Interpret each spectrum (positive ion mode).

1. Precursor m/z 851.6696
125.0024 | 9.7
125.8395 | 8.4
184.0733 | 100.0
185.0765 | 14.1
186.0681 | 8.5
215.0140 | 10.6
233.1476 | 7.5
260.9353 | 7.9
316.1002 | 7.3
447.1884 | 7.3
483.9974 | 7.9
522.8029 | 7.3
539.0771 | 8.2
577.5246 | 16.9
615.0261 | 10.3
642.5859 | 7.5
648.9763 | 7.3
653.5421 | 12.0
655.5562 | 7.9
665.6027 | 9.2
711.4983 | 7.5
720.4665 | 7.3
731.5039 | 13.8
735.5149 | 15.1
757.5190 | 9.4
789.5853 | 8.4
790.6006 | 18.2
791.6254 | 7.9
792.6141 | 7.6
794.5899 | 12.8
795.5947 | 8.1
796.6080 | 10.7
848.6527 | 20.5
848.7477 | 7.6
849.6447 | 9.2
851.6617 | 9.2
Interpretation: Tentatively the lipid PC O-42:5 (C50H92NO7P, [M+H]+). The selected precursor is its M+1 isotope peak. Eluted at 8.8 min.

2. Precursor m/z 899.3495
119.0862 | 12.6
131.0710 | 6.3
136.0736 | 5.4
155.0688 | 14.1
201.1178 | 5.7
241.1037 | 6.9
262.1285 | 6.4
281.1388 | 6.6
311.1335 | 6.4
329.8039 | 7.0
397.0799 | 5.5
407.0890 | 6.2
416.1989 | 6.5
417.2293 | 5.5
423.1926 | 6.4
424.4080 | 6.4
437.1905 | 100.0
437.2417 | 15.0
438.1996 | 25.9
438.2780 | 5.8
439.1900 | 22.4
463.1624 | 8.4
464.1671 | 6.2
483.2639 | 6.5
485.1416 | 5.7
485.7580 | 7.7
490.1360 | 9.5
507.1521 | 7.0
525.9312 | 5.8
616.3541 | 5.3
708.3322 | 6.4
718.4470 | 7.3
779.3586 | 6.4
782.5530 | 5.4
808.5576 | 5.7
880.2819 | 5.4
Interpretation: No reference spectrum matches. No formula scored well. Low-mass fragments fit 131.0710 C6H11O3+, 119.0862 C9H11+. Eluted at 6.5 min.

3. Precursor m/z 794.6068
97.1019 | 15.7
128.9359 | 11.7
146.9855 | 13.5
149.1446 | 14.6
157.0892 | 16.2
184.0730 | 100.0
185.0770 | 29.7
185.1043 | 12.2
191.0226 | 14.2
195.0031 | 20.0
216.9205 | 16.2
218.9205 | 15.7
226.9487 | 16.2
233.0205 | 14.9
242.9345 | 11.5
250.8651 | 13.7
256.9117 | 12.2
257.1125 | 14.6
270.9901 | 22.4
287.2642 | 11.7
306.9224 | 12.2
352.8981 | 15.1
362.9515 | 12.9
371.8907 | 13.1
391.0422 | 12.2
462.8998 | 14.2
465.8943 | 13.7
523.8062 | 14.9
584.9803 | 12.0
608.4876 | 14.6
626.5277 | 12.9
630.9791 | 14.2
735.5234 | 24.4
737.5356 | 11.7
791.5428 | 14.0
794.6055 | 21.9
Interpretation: Fragment formulas: 233.0205 C8H10O6P+, 97.1019 C7H13+. Tentatively the lipid PC O-38:5 (C46H84NO7P, [M+H]+). Eluted at 11.3 min.

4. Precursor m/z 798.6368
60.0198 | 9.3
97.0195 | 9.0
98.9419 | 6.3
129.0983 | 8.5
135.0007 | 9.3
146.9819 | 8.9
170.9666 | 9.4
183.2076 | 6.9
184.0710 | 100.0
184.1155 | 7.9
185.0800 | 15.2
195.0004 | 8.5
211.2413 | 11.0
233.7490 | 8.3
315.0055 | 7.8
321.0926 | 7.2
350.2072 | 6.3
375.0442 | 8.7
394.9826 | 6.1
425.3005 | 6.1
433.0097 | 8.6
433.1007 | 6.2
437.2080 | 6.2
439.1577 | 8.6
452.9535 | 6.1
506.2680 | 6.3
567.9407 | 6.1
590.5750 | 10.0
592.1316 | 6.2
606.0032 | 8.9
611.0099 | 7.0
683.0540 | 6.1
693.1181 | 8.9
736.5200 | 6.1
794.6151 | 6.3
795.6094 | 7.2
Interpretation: Fragments: 350.2072 C16H33NO5P+, 211.2413 C15H31+, 185.0800 C9H13O4+. Best ion formula, uncertain: C46H89NO7P+. Eluted at 6.8 min.

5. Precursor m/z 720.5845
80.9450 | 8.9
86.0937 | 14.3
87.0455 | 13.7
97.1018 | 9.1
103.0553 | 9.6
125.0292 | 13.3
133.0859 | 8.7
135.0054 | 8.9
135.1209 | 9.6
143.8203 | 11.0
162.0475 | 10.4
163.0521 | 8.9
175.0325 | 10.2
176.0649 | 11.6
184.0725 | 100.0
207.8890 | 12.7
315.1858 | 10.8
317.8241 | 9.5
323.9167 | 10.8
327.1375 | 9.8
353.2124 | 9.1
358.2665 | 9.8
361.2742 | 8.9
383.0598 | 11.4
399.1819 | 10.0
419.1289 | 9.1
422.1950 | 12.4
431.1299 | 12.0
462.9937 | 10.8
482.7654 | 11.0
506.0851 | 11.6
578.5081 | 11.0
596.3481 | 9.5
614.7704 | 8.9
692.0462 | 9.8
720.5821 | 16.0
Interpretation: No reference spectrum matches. No formula scored well. Low-mass fragments fit 103.0553 C8H7+, 97.1018 C7H13+. Eluted at 6.8 min.

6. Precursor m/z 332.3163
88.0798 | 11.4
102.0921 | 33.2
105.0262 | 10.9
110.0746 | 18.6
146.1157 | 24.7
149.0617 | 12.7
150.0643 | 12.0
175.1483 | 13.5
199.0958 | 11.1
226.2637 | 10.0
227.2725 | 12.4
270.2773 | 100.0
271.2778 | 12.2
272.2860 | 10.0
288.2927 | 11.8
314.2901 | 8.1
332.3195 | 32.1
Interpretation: Fragment formulas: 270.2773 C17H36NO+, 175.1483 C13H19+, 102.0921 C5H12NO+. Best ion formula, uncertain: C19H42NO3+. Eluted at 5.9 min.

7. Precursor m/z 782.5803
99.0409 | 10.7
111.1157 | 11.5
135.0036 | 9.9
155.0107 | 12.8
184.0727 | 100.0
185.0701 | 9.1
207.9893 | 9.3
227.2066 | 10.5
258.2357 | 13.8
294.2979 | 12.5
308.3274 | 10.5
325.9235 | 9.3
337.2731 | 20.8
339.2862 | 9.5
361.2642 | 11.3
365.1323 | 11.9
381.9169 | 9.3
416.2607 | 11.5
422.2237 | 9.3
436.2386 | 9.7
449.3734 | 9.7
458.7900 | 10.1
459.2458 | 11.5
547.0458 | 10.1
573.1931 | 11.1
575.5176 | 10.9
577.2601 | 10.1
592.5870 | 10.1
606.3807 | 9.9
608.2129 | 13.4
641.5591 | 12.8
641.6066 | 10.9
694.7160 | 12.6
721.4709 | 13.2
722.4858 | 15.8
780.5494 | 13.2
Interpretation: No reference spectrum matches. No formula scored well. Neutral losses: C2H8NO4P to 641.5591. Low-mass fragments fit 111.1157 C8H15+. Eluted at 7.1 min.

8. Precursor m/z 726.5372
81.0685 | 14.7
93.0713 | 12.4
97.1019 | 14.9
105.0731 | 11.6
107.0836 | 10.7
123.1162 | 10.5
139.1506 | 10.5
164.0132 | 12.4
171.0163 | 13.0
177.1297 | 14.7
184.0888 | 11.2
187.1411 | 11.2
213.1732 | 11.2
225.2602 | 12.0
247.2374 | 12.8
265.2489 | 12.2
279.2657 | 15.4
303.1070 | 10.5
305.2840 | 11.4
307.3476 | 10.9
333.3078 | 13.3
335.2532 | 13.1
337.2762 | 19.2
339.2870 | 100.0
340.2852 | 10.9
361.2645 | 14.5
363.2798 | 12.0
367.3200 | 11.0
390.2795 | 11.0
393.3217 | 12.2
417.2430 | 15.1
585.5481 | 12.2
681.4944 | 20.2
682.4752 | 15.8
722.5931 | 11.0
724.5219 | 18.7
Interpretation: Best ion formula, uncertain: C41H77NO7P+. This scan alone may not settle the call. Eluted at 9.8 min.

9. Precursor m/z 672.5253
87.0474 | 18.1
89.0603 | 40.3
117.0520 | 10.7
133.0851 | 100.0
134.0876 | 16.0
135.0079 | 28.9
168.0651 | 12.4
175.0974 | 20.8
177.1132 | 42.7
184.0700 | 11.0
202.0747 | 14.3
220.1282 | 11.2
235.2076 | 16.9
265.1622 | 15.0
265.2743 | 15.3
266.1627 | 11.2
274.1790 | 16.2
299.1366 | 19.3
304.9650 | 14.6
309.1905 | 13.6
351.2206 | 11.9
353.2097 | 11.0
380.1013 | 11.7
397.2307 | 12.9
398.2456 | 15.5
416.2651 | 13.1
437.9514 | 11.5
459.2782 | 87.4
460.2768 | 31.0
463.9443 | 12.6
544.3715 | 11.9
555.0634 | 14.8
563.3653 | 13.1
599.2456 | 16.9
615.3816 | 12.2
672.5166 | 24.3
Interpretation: Best ion formula, uncertain: C34H74NO11+. Eluted at 8.2 min.

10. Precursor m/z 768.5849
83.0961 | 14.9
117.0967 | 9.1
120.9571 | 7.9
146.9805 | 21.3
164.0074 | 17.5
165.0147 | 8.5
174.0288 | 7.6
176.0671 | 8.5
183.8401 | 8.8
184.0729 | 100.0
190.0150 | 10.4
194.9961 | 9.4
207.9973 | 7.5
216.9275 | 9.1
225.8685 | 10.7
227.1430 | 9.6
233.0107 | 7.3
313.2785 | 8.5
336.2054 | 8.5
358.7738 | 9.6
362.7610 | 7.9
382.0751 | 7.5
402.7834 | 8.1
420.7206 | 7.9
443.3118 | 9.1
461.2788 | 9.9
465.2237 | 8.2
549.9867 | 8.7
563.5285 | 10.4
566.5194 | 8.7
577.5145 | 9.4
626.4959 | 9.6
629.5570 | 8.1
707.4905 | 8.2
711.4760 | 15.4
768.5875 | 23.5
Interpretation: Best ion formula, uncertain: C44H83NO7P+. This scan alone may not settle the call. Eluted at 10.7 min.

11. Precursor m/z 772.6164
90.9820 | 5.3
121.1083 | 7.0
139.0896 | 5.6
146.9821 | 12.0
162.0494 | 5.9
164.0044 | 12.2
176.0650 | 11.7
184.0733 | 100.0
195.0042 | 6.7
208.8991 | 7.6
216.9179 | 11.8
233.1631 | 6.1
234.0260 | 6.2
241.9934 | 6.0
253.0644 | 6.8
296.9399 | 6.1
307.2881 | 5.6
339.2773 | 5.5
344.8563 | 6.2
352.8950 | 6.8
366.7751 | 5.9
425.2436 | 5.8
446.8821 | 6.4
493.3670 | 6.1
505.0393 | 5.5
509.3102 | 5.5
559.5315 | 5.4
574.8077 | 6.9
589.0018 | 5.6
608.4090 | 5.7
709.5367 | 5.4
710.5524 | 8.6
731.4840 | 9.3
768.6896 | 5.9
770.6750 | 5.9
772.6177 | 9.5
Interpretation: Main product ions: 710.5524 C41H77NO6P+, 493.3670 C26H54O6P+, 195.0042 C5H8O6P+. Tentatively the lipid PC O-36:2 (C44H86NO7P, [M+H]+). Eluted at 11.0 min.

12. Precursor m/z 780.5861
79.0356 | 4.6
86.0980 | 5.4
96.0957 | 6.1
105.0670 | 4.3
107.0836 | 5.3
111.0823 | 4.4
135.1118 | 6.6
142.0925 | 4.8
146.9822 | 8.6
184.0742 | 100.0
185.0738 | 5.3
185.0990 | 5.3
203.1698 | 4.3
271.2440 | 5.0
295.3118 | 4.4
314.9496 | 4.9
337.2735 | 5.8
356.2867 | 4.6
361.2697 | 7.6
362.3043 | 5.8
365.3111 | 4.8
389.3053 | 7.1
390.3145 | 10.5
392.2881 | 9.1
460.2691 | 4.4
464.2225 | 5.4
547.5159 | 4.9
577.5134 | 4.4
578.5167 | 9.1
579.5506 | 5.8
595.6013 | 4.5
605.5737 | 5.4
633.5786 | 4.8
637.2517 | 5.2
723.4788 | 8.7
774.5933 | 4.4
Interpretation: Fragment formulas: 578.5167 C36H68NO4+, 389.3053 C25H41O3+. Best ion formula, uncertain: C45H83NO7P+. Eluted at 8.0 min.

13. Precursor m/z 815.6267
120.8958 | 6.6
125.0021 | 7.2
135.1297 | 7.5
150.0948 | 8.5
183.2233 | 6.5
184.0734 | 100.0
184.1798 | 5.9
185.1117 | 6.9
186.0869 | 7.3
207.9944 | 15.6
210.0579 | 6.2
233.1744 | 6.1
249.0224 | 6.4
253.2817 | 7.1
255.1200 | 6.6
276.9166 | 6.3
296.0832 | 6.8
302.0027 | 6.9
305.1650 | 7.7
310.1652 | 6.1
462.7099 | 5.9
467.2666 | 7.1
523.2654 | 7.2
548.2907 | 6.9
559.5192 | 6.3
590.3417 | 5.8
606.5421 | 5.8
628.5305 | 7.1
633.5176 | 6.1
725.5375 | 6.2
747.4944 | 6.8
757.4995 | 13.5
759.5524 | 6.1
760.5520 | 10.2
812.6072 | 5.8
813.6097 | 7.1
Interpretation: Assigned ions: 606.5421 C38H72NO4+, 310.1652 C16H24NO5+, 233.1744 C12H25O4+. Likely formula C45H84NO8P ([M+NH4]+, ion C45H88N2O8P+). Likely class: Glycerophospholipids. Eluted at 10.6 min.

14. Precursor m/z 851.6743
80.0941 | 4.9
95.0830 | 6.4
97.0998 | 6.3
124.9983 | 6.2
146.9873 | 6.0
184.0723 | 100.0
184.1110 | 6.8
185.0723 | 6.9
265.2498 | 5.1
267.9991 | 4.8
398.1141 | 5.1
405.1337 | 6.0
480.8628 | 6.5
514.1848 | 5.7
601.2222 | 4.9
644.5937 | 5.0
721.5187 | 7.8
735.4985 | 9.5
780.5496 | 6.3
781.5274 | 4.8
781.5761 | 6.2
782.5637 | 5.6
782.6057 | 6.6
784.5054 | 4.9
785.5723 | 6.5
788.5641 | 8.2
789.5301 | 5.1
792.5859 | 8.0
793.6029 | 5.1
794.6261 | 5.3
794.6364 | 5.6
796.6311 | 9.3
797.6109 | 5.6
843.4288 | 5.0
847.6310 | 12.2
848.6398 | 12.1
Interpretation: Tentatively the lipid PC O-42:5 (C50H92NO7P, [M+H]+). The selected precursor is its M+1 isotope peak. Eluted at 9.7 min.

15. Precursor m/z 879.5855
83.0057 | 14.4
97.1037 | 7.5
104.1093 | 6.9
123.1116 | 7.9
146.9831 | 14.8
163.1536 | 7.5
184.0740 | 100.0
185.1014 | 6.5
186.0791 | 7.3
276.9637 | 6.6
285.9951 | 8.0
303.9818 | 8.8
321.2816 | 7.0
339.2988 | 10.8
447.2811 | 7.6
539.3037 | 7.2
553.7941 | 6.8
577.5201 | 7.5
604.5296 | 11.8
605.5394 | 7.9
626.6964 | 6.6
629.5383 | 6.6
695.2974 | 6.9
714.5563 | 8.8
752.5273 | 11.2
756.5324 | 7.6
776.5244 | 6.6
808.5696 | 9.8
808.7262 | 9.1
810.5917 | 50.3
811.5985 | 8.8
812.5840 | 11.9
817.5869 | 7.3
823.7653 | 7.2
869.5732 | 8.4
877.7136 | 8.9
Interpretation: Fragment formulas: 812.5840 C45H83NO9P+, 604.5296 C38H70NO4+, 146.9831 C4H4O4P+. Likely the lipid PC 40:8;O2 (C48H80NO10P, [M+NH4]+). Eluted at 9.6 min.

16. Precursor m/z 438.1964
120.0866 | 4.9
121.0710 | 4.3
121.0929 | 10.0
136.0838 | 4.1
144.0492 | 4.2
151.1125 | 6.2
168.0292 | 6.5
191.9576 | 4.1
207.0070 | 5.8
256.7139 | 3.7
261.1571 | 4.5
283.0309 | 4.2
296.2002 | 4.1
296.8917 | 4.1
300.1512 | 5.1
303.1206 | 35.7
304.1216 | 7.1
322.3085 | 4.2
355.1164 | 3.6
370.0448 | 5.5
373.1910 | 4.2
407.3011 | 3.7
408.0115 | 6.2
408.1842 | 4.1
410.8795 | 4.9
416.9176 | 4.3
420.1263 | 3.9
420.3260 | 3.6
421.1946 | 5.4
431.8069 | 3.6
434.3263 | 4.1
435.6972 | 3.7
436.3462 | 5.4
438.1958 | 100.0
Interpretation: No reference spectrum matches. No formula scored well. Neutral losses: CH2O to 408.1842. Low-mass fragments fit 151.1125 C10H15O+. Eluted at 6.1 min.

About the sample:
Organism or sample type: Homo sapiens
Mass spectrometer: maXis
Sample: method: C18 reversed-phase, positive ESI, maXis qTOF; material: mouth rinse
Title: Cross Sectional CF Sputum Samples
Tags: cystic fibrosis, sputum
